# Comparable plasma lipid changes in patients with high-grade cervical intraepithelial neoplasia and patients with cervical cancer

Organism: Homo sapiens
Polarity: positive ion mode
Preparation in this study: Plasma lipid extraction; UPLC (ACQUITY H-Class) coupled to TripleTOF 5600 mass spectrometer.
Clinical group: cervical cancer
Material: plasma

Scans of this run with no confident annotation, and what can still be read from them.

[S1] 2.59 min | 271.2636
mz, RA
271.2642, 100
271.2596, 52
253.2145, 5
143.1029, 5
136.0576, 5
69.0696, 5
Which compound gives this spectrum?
Best ion formula, uncertain: C17H35O2+.

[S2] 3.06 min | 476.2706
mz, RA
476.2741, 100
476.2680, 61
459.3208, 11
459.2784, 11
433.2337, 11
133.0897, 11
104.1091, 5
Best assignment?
Best ion formula, uncertain: C21H44NNaO7P+. This scan alone may not settle the call.

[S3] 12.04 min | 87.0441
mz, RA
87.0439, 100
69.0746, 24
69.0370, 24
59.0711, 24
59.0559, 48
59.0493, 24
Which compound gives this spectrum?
Likely formula C4H6O2 ([M+H]+, ion C4H7O2+).

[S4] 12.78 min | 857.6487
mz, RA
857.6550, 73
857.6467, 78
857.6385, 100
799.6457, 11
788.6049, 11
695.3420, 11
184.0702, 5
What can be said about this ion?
Best ion formula, uncertain: C48H91NO9P+. The selected precursor is its M+1 isotope peak.

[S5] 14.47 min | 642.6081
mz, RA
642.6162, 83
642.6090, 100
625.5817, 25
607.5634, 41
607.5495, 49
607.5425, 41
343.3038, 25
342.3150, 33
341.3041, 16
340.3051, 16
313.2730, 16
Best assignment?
Best ion formula, uncertain: C39H80NO5+.

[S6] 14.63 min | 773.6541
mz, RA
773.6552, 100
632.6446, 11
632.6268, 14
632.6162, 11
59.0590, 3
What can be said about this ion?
Likely the lipid PE-Cer 42:1;O2 (C44H89N2O6P, [M+H]+).
Peak formulas, by exact mass: 59.0590 = C2H7N2+; 632.6162 = C38H83NO3P+ loss of C6H7NO3; 773.6552 = C44H90N2O6P+ (precursor)
